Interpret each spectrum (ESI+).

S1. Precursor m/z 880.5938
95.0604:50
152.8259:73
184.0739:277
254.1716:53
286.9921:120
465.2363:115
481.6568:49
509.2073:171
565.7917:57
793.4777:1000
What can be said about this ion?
Best ion formula, uncertain: C45H87NO13P+. A better scan would help confirm this. Elutes at 17.0 min.

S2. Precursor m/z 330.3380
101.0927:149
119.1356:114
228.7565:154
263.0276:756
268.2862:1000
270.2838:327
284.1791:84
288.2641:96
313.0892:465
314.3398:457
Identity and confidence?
Best ion formula, uncertain: C20H44NO2+. Much of the strong signal is not assigned to this ion. Elutes at 16.6 min.

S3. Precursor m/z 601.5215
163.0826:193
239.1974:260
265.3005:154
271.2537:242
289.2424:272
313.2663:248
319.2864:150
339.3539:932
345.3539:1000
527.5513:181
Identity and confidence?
Best ion formula, uncertain: C39H69O4+. Elutes at 16.0 min.

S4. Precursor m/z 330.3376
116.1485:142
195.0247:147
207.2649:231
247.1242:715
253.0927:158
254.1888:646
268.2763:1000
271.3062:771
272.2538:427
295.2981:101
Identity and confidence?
Composition C20H44NO2+; not identified further. Much of the strong signal is not assigned to this ion. Elutes at 16.9 min.

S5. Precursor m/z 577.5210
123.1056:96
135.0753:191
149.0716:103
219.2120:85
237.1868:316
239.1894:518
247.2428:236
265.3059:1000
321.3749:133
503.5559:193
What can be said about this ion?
Best ion formula, uncertain: C37H69O4+. Much of the strong signal is not assigned to this ion. Elutes at 17.0 min.

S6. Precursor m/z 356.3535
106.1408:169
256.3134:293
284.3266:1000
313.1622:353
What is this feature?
Composition C22H46NO2+; not identified further. Much of the strong signal is not assigned to this ion. Elutes at 16.2 min.

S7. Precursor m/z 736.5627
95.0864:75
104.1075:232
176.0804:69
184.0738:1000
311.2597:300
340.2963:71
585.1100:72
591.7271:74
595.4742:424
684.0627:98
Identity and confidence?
Small ions: 104.1075 C5H14NO+, 95.0864 C7H11+. Elutes at 16.1 min.

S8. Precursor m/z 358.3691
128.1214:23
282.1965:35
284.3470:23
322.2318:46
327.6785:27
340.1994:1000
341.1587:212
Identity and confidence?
Best ion formula, uncertain: C22H48NO2+. Much of the strong signal is not assigned to this ion. Elutes at 16.9 min.

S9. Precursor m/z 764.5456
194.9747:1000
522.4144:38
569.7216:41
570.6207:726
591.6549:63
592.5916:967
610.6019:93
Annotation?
Best ion formula, uncertain: C40H79NO10P+. A better scan would help confirm this. Much of the strong signal is not assigned to this ion. Elutes at 16.2 min.

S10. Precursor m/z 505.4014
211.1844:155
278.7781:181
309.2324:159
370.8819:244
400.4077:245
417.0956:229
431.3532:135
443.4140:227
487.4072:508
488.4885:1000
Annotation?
Best ion formula, uncertain: C30H53N2O4+. A better scan would help confirm this. Much of the strong signal is not assigned to this ion. Elutes at 16.1 min.

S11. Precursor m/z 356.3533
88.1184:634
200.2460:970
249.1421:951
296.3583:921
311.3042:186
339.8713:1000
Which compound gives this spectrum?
Best ion formula, uncertain: C22H46NO2+. Much of the strong signal is not assigned to this ion. Elutes at 16.1 min.

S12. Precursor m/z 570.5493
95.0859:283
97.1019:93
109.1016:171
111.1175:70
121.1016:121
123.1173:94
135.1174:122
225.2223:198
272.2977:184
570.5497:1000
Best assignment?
Small ions: 135.1174 C10H15+, 123.1173 C9H15+, 121.1016 C9H13+, 111.1175 C8H15+, 109.1016 C8H13+, 97.1019 C7H13+, 95.0859 C7H11+. Elutes at 16.3 min.

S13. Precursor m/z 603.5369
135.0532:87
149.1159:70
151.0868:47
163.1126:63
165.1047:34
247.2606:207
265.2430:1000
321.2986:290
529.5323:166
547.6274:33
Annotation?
Best ion formula, uncertain: C39H71O4+. A better scan would help confirm this. Much of the strong signal is not assigned to this ion. Elutes at 16.9 min.

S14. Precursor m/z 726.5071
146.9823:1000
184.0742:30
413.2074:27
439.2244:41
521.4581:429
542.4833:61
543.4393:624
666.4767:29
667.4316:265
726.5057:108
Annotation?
Ion C38H74NNaO8P+, likely [M+Na]+ of C38H74NO8P; structure open. Elutes at 16.5 min.
Assigned peaks: 726.5057 C38H74NNaO8P+ precursor; 667.4316 C35H65NaO8P+ (C3H9N lost); 543.4393 C33H60NaO4+ (C5H14NO4P lost); 521.4581 C33H61O4+; 439.2244 C21H37NaO6P+; 146.9823 C2H5NaO4P+

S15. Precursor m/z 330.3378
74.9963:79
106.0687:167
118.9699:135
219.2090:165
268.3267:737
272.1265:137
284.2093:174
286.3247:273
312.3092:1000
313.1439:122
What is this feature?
Best ion formula, uncertain: C20H44NO2+. Much of the strong signal is not assigned to this ion. Elutes at 16.5 min.

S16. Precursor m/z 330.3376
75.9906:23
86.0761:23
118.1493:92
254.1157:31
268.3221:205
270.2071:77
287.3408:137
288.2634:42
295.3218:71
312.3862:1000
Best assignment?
Composition C20H44NO2+; not identified further. A better scan would help confirm this. Much of the strong signal is not assigned to this ion. Elutes at 16.2 min.

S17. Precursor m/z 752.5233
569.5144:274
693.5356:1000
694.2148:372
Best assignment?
Composition C40H76NNaO8P+; not identified further. A better scan would help confirm this. Elutes at 16.7 min.

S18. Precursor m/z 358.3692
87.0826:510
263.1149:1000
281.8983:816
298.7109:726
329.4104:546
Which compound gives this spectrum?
Best ion formula, uncertain: C22H48NO2+. Much of the strong signal is not assigned to this ion. Elutes at 16.8 min.

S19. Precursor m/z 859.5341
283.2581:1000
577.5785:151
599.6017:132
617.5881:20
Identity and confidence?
Best ion formula, uncertain: C43H81NaO13P+. A better scan would help confirm this. Much of the strong signal is not assigned to this ion. Elutes at 16.8 min.

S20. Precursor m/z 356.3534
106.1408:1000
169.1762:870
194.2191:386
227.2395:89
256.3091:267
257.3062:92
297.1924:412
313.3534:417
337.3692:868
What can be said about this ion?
Best ion formula, uncertain: C22H46NO2+. Much of the strong signal is not assigned to this ion. Elutes at 16.9 min.

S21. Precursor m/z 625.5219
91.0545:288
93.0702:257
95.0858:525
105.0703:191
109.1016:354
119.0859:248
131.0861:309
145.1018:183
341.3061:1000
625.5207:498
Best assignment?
Best ion formula, uncertain: C41H69O4+. Elutes at 16.0 min.
Assigned peaks: 625.5207 C41H69O4+ precursor; 341.3061 C21H41O3+; 145.1018 C11H13+; 131.0861 C10H11+; 119.0859 C9H11+; 109.1016 C8H13+; 105.0703 C8H9+; 95.0858 C7H11+; 93.0702 C7H9+; 91.0545 C7H7+

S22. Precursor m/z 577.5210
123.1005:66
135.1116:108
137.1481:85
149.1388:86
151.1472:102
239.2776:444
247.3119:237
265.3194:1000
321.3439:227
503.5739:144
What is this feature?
Best ion formula, uncertain: C37H69O4+. A better scan would help confirm this. Much of the strong signal is not assigned to this ion. Elutes at 16.9 min.

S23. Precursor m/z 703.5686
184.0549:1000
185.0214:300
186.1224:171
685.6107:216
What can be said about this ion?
Best ion formula, uncertain: C47H75O4+. A better scan would help confirm this. Much of the strong signal is not assigned to this ion. Elutes at 16.5 min.

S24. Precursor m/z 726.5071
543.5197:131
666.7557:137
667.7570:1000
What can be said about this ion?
Best ion formula, uncertain: C38H74NNaO8P+. A better scan would help confirm this. Much of the strong signal is not assigned to this ion. Elutes at 16.5 min.

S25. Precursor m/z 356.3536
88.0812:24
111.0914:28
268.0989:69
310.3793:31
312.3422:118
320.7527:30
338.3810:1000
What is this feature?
Composition C22H46NO2+; not identified further. Much of the strong signal is not assigned to this ion. Elutes at 16.4 min.

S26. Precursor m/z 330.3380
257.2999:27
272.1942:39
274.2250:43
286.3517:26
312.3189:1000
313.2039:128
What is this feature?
Best ion formula, uncertain: C20H44NO2+. Much of the strong signal is not assigned to this ion. Elutes at 16.8 min.

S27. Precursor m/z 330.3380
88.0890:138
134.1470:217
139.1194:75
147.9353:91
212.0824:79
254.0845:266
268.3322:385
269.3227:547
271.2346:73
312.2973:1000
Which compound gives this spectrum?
Composition C20H44NO2+; not identified further. Much of the strong signal is not assigned to this ion. Elutes at 16.0 min.

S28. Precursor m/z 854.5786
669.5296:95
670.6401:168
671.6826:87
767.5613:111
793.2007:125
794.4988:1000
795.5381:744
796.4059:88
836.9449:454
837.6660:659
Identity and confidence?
Tentatively the lipid PI 34:1 (C43H81O13P, [M+NH4]+). Elutes at 17.0 min.

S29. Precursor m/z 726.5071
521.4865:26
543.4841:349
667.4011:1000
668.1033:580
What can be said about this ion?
Best ion formula, uncertain: C38H74NNaO8P+. A better scan would help confirm this. Much of the strong signal is not assigned to this ion. Elutes at 16.3 min.

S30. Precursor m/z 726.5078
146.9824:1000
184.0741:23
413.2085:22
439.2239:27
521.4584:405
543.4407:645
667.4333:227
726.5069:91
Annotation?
Ion C38H74NNaO8P+, likely [M+Na]+ of C38H74NO8P; structure open. Likely class: Glycerophospholipids. Elutes at 16.7 min.
Assigned peaks: 726.5069 C38H74NNaO8P+ precursor; 667.4333 C35H65NaO8P+ (C3H9N lost); 543.4407 C33H60NaO4+ (C5H14NO4P lost); 521.4584 C33H61O4+; 146.9824 C2H5NaO4P+

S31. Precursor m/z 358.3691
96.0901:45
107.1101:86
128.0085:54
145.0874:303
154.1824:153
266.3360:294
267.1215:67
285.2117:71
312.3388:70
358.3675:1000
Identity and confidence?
Best ion formula, uncertain: C22H48NO2+. Elutes at 16.4 min.

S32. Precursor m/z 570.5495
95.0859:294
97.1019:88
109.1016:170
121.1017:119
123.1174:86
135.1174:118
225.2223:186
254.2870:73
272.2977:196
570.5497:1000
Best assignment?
Small ions: 135.1174 C10H15+, 123.1174 C9H15+, 121.1017 C9H13+, 109.1016 C8H13+, 97.1019 C7H13+, 95.0859 C7H11+. Elutes at 16.1 min.

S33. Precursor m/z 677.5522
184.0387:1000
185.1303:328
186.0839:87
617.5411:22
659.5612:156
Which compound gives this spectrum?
Best ion formula, uncertain: C45H73O4+. A better scan would help confirm this. Much of the strong signal is not assigned to this ion. Elutes at 16.2 min.

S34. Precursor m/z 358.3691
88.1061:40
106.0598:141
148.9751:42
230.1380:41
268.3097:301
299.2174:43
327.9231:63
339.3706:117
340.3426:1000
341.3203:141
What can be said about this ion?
Best ion formula, uncertain: C22H48NO2+. Much of the strong signal is not assigned to this ion. Elutes at 16.3 min.

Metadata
Organism: Homo sapiens
Mass spectrometer: LTQ Orbitrap Velos
Study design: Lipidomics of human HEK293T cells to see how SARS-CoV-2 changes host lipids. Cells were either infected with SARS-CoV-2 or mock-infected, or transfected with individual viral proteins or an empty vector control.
Sample metadata: treatment: viral protein orf9c plasmid; time: 48 h; material: cells; strain: HEK293T
Title: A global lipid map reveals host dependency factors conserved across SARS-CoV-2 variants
